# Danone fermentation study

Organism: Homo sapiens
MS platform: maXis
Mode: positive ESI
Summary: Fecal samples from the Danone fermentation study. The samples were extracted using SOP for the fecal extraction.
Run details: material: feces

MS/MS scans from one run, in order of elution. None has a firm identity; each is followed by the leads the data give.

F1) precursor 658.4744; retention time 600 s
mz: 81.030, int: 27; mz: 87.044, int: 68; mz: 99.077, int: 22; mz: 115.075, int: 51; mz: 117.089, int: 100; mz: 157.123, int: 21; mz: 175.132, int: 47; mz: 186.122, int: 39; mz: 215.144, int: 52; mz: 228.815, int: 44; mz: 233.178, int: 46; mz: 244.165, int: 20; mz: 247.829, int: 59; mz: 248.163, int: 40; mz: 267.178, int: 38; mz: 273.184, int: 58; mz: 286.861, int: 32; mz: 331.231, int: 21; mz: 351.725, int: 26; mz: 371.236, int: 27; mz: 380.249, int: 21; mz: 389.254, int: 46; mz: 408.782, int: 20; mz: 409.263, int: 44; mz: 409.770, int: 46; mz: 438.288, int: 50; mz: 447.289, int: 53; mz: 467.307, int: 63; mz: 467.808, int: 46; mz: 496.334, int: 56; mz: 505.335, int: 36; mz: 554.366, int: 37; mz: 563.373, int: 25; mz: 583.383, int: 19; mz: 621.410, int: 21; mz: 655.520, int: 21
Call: Small ions: 115.075 C6H11O2+, 87.044 C4H7O2+.

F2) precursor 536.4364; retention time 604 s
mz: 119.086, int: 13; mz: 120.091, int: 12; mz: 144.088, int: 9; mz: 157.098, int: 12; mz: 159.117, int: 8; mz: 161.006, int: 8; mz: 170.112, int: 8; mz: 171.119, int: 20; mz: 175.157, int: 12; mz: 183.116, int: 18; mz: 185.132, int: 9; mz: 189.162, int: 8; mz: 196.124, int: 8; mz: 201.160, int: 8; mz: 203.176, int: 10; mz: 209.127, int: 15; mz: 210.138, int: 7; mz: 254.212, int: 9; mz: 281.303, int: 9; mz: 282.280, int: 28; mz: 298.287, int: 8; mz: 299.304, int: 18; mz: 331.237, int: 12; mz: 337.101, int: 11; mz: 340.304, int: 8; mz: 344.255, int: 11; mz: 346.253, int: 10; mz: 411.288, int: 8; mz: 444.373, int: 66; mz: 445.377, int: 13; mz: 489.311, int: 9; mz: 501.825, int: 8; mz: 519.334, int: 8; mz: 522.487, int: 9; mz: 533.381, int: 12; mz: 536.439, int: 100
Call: Small ions: 159.117 C12H15+, 119.086 C9H11+.

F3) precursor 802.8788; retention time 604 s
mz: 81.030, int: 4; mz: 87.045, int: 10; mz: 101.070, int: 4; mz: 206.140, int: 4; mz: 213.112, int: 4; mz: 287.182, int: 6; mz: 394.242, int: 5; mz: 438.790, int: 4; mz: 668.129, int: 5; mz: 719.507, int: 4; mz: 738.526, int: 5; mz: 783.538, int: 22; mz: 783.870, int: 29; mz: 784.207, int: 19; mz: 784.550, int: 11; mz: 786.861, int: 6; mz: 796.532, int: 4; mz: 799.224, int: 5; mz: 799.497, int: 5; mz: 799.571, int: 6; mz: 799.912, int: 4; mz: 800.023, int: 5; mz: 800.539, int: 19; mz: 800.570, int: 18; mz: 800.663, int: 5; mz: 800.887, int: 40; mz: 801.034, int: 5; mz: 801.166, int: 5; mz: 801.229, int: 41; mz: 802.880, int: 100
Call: Small ions: 101.070 C4H9N2O+, 87.045 C4H7O2+.

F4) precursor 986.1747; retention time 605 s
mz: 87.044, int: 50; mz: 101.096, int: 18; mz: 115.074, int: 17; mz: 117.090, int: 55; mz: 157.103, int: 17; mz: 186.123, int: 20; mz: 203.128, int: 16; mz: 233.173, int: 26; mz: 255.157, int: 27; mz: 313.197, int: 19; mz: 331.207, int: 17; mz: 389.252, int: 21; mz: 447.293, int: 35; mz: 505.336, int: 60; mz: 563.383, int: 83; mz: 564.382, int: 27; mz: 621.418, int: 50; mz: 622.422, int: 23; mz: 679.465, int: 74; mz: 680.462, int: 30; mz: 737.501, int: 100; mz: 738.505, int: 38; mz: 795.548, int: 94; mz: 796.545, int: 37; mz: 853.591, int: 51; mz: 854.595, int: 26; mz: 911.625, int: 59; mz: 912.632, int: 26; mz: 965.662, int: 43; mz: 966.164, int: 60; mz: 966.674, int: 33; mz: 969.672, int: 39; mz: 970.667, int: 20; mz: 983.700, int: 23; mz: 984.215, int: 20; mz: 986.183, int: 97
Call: Precursor loses HF to 966.164. Small ions: 87.044 C4H7O2+.

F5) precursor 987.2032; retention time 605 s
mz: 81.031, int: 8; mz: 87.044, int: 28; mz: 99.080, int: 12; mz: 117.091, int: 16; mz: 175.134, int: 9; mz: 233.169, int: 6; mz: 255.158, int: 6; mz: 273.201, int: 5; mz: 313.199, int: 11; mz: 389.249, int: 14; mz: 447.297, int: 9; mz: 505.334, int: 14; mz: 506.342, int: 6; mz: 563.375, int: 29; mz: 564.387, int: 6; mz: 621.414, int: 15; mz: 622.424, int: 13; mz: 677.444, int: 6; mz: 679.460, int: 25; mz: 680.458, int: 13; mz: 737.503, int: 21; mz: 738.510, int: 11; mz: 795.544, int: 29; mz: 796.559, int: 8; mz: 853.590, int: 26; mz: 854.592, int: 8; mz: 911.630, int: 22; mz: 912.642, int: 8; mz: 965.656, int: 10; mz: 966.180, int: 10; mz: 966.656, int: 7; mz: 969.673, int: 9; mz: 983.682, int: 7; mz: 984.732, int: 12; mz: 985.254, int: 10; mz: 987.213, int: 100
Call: Small ions: 117.091 C6H13O2+, 87.044 C4H7O2+.

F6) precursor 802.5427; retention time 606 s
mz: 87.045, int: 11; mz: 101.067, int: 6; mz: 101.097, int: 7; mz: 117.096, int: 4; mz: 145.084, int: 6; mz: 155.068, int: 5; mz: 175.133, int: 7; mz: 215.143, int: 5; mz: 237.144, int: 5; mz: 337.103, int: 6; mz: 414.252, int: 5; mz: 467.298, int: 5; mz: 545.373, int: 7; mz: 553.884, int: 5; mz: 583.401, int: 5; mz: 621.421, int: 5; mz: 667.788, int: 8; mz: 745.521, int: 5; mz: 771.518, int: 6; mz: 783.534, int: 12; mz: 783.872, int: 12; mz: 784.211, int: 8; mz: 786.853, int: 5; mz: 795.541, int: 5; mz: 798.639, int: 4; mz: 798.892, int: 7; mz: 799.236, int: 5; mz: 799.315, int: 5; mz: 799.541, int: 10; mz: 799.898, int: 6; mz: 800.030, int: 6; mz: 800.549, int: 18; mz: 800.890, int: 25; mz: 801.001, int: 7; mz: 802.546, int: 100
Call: Small ions: 101.097 C6H13O+, 87.045 C4H7O2+.

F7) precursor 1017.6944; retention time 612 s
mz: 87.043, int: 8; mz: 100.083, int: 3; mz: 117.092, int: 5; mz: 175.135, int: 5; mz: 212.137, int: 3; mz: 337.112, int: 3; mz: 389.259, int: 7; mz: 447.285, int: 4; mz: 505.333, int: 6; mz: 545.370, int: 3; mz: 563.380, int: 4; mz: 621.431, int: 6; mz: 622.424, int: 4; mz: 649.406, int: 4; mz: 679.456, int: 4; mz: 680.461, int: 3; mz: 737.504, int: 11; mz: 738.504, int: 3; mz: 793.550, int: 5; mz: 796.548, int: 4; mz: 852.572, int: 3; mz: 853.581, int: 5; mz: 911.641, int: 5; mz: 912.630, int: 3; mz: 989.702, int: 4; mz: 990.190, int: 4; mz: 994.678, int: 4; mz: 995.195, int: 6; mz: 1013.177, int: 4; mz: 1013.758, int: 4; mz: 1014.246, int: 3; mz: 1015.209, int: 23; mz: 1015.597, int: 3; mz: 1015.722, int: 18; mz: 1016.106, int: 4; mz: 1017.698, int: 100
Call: Precursor loses CO to 989.702. Small ions: 87.043 C4H7O2+.

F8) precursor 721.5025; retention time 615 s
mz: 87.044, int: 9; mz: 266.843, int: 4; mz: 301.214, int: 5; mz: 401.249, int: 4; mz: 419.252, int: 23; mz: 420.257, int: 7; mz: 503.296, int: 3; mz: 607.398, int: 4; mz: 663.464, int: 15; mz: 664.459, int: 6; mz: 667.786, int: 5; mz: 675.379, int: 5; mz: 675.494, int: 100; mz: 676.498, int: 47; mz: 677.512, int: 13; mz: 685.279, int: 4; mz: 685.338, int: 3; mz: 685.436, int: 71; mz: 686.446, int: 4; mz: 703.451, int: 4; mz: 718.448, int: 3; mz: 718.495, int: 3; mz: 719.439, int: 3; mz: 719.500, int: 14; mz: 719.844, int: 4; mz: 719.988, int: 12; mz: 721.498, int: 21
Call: Precursor loses CO2 to 677.512, CH2O2 to 675.494. Small ions: 87.044 C4H7O2+.

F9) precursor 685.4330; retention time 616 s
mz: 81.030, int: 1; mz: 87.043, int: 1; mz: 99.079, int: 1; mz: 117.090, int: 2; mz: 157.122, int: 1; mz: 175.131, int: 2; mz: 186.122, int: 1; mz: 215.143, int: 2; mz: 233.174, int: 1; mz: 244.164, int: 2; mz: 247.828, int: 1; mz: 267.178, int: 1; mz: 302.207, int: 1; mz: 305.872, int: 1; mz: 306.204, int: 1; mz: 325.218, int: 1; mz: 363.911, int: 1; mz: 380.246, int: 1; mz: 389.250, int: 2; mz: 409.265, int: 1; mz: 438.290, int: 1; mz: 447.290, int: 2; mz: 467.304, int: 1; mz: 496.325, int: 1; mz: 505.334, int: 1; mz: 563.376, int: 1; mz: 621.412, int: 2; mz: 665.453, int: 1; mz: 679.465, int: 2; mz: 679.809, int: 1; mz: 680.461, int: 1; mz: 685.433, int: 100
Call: Tentative composition C42H63NaO4P+. This ion alone may not settle the call.

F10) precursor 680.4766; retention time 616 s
mz: 81.031, int: 13; mz: 87.044, int: 10; mz: 99.079, int: 10 [C6H11O+]; mz: 117.090, int: 22; mz: 247.830, int: 10; mz: 267.176, int: 11; mz: 273.184, int: 11; mz: 327.077, int: 15 [C18H16O4P+]; mz: 337.103, int: 19; mz: 365.135, int: 36; mz: 366.136, int: 11; mz: 383.139, int: 25 [C22H24O4P+]; mz: 389.249, int: 16; mz: 409.266, int: 13; mz: 438.287, int: 19 [C25H43O4P+•]; mz: 439.202, int: 37 [C26H32O4P+]; mz: 440.204, int: 14; mz: 447.290, int: 27; mz: 467.307, int: 11; mz: 495.264, int: 51 [C30H40O4P+]; mz: 496.265, int: 13; mz: 496.328, int: 10; mz: 505.332, int: 13; mz: 525.353, int: 11; mz: 551.328, int: 53 [C34H48O4P+]; mz: 552.328, int: 14; mz: 563.371, int: 17; mz: 607.387, int: 35 [C38H56O4P+]; mz: 608.386, int: 20 [C37H55NO4P+]; mz: 621.413, int: 10; mz: 663.452, int: 100 [C42H64O4P+]; mz: 664.457, int: 48; mz: 665.457, int: 16; mz: 677.118, int: 10; mz: 677.403, int: 17; mz: 677.460, int: 12
Call: Tentative composition C42H67NO4P+. This scan alone may not settle the call.

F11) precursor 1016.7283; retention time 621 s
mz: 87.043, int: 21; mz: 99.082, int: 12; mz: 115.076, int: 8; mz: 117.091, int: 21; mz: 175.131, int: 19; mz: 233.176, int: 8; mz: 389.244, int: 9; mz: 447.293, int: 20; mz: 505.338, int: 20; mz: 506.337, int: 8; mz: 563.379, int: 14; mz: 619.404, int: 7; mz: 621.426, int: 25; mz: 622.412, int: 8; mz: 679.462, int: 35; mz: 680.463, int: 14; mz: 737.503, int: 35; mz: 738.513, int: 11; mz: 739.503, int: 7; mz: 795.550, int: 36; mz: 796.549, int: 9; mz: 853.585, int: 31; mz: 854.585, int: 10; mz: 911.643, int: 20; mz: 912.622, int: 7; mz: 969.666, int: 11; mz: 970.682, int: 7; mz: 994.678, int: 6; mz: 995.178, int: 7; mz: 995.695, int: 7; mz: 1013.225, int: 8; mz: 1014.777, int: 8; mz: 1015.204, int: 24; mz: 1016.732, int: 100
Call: Precursor loses C2H6O to 970.682. Small ions: 115.076 C6H11O2+, 87.043 C4H7O2+.

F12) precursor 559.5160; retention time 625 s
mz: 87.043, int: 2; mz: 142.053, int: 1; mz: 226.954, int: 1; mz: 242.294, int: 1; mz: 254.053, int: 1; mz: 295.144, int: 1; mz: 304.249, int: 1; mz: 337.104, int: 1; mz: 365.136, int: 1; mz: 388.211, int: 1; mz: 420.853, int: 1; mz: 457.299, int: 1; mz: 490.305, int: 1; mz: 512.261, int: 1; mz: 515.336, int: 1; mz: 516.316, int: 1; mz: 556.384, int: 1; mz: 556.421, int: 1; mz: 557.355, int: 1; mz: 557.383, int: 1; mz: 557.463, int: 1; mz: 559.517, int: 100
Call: Tentative composition C34H68N2NaO2+. This ion alone may not settle the call.

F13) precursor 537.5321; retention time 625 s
mz: 209.009, int: 3; mz: 281.296, int: 35 [C18H37N2+]; mz: 282.280, int: 100 [C18H36NO+]; mz: 283.281, int: 17; mz: 299.308, int: 28; mz: 300.307, int: 8; mz: 310.309, int: 5 [C20H40NO+]; mz: 337.102, int: 7; mz: 537.536, int: 63 [precursor]
Call: Tentatively N-[2-(hexadecanoylamino)ethyl]hexadecanamide, CCCCCCCCCCCCCCCC(=O)NCCNC(=O)CCCCCCCCCCCCCCC or a related isomer (C34H68N2O2, [M+H]+). This scan alone may not settle the call.
Structure candidates for C34H68N2O2 [M+H]+, most likely first: N-[2-(hexadecanoylamino)ethyl]hexadecanamide, CCCCCCCCCCCCCCCC(=O)NCCNC(=O)CCCCCCCCCCCCCCC 0.69; other 0.31

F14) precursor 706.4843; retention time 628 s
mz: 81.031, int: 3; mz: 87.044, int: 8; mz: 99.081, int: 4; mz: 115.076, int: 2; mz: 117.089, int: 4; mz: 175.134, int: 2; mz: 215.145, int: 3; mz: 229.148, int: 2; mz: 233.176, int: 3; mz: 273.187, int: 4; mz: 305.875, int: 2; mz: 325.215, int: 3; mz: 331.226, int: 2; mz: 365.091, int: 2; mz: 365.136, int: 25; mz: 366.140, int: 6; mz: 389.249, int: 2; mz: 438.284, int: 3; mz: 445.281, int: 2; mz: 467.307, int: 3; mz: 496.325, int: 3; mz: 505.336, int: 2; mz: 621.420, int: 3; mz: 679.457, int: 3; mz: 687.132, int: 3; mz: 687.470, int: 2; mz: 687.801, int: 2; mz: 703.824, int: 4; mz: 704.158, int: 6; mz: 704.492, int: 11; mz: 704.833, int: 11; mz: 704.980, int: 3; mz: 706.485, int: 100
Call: Small ions: 115.076 C6H11O2+, 99.081 C6H11O+, 87.044 C4H7O2+.

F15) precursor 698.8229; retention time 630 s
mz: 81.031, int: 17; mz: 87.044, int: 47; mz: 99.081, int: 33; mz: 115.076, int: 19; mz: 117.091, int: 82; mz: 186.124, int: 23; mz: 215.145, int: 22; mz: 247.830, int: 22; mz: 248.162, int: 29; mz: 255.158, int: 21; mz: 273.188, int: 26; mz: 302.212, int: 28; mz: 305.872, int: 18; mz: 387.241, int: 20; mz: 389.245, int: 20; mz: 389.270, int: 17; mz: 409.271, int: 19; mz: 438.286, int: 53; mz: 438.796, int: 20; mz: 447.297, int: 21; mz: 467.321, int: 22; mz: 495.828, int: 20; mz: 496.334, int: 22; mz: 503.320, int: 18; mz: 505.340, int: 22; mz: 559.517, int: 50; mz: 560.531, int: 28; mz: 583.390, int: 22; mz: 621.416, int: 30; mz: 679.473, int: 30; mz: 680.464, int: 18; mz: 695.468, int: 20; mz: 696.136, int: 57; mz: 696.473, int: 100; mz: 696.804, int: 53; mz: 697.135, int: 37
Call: Small ions: 117.091 C6H13O2+, 115.076 C6H11O2+, 99.081 C6H11O+, 87.044 C4H7O2+.
